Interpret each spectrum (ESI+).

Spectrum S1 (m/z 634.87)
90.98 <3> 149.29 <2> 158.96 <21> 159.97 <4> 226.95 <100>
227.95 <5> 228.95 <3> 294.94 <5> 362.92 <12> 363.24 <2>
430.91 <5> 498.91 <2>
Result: Likely inorganic or metal-containing ion. This scan alone may not settle the call. (p = 0.72). It comes off at 49.8 min.

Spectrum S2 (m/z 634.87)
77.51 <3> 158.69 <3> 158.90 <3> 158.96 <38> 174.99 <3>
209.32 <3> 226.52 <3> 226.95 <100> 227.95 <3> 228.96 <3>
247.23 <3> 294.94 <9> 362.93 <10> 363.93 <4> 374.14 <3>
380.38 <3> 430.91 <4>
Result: Likely inorganic or metal-containing ion. This scan alone may not settle the call. (p = 0.67). It comes off at 48.7 min.

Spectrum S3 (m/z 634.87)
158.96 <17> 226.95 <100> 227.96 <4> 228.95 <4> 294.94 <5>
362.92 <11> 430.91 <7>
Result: Likely inorganic or metal-containing ion. This scan alone may not settle the call. (p = 0.78). It comes off at 49.9 min.

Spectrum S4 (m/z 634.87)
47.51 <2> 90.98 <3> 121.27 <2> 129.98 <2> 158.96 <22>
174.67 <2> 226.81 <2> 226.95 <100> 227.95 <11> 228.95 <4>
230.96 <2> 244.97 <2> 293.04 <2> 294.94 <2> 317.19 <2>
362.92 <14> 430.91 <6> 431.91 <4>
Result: Likely inorganic or metal-containing ion. This scan alone may not settle the call. (p = 0.76). It comes off at 49.3 min.

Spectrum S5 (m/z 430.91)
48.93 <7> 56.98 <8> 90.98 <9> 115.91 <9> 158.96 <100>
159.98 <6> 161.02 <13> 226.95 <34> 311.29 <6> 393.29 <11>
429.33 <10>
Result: Likely salt cluster ion: C6O6F9Na4+. This scan alone may not settle the call. (p = 0.92). It comes off at 49.1 min.

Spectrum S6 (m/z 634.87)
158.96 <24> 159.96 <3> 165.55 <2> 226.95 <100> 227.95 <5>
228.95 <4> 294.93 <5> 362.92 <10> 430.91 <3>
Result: Likely inorganic or metal-containing ion. This scan alone may not settle the call. (p = 0.75). It comes off at 49.7 min.

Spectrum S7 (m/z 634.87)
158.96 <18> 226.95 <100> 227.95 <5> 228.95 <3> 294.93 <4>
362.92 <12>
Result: Likely inorganic or metal-containing ion. This scan alone may not settle the call. (p = 0.77). It comes off at 50.0 min.

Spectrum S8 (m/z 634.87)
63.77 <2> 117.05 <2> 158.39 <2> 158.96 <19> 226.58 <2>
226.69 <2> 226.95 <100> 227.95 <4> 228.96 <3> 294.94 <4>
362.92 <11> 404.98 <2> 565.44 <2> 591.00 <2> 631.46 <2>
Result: Likely inorganic or metal-containing ion. This scan alone may not settle the call. (p = 0.74). It comes off at 49.1 min.

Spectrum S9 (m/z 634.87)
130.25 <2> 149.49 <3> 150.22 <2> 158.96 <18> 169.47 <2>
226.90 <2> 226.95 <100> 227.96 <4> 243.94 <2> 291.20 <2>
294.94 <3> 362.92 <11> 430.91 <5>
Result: Likely inorganic or metal-containing ion. This scan alone may not settle the call. (p = 0.69). It comes off at 49.1 min.

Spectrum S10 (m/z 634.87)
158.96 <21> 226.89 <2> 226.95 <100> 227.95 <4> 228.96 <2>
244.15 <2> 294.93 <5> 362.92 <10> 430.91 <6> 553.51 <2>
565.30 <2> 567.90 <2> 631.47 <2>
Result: Likely inorganic or metal-containing ion. This scan alone may not settle the call. (p = 0.68). It comes off at 48.9 min.

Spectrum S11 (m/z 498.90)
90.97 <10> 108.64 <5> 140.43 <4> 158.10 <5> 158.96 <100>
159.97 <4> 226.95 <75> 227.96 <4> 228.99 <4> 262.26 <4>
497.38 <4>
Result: Likely inorganic or metal-containing ion. This scan alone may not settle the call. (p = 0.53). It comes off at 49.1 min.

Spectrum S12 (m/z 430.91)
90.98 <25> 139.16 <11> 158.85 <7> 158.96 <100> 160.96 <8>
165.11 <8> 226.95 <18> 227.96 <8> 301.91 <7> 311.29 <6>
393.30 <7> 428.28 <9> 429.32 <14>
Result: Likely salt cluster ion: C6O6F9Na4+. This scan alone may not settle the call. (p = 0.89). It comes off at 49.2 min.

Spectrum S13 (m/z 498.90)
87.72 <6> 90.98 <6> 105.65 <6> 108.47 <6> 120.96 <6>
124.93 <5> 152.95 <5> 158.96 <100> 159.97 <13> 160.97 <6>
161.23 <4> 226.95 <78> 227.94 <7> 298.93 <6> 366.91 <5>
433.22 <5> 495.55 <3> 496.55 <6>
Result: Likely inorganic or metal-containing ion. This scan alone may not settle the call. (p = 0.57). It comes off at 49.0 min.

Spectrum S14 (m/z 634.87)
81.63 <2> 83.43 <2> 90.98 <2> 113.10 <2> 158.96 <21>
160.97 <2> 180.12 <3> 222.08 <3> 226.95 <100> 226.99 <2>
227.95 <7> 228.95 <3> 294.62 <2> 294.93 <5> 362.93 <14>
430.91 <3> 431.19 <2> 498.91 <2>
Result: Likely inorganic or metal-containing ion. This scan alone may not settle the call. (p = 0.51). It comes off at 48.6 min.

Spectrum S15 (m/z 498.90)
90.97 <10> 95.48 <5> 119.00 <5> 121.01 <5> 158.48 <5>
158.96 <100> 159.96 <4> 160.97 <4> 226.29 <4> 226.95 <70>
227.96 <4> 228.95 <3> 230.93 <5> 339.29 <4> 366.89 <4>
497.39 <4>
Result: Likely inorganic or metal-containing ion. This scan alone may not settle the call. (p = 0.53). It comes off at 48.9 min.

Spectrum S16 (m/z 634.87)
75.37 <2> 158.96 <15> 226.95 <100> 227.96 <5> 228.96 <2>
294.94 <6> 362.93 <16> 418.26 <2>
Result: Likely inorganic or metal-containing ion. This scan alone may not settle the call. (p = 0.66). It comes off at 48.7 min.

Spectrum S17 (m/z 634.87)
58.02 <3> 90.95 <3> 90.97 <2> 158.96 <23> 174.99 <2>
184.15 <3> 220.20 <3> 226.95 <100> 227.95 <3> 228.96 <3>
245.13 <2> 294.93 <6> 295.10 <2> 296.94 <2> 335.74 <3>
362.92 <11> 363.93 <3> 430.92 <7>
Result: Likely inorganic or metal-containing ion. This scan alone may not settle the call. (p = 0.75). It comes off at 49.1 min.

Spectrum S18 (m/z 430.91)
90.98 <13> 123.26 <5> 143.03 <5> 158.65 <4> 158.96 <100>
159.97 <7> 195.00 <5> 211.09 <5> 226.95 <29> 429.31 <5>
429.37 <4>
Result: Likely inorganic or metal-containing ion. This scan alone may not settle the call. (p = 0.56). It comes off at 49.8 min.

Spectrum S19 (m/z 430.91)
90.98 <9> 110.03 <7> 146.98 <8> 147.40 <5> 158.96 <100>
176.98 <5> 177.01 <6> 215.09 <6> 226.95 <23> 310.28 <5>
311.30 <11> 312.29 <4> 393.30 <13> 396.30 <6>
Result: Likely salt cluster ion: C6O6F9Na4+. This scan alone may not settle the call. (p = 0.91). It comes off at 49.3 min.

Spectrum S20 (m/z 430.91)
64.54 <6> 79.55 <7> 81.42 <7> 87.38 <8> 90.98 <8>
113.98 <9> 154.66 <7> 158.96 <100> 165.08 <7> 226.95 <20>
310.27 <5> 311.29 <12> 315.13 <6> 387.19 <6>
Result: Likely salt cluster ion: C6O6F9Na4+. This scan alone may not settle the call. (p = 0.91). It comes off at 49.1 min.

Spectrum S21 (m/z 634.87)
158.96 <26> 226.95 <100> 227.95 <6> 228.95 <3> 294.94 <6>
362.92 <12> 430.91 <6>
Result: Likely inorganic or metal-containing ion. This scan alone may not settle the call. (p = 0.77). It comes off at 49.8 min.

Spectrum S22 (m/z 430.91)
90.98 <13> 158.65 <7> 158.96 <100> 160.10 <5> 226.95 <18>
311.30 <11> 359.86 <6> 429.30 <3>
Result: Likely salt cluster ion: C6O6F9Na4+. This scan alone may not settle the call. (p = 0.91). It comes off at 49.1 min.

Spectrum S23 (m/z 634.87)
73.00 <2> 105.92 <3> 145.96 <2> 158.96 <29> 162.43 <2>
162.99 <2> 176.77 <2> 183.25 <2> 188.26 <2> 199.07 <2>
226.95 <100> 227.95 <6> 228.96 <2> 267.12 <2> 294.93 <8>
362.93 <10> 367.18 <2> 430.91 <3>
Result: Likely inorganic or metal-containing ion. This scan alone may not settle the call. (p = 0.70). It comes off at 48.8 min.

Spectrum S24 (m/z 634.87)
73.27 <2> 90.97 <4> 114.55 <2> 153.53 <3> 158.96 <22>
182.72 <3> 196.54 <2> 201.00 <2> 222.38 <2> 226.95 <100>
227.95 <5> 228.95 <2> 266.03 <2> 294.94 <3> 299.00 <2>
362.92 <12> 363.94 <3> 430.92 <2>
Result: Likely inorganic or metal-containing ion. This scan alone may not settle the call. (p = 0.72). It comes off at 49.4 min.

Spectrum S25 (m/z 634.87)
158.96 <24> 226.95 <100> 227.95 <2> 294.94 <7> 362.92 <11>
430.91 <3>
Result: Likely inorganic or metal-containing ion. This scan alone may not settle the call. (p = 0.77). It comes off at 49.9 min.

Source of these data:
Organism or sample type: Homo sapiens
MS platform: maXis
Run details: material: sputum; method: maXis instrument, HPLC; clinical group: non-CF healthy
Dataset: CF sputum HPLC CF v non-CF maxis
Tags: Cystic Fibrosis
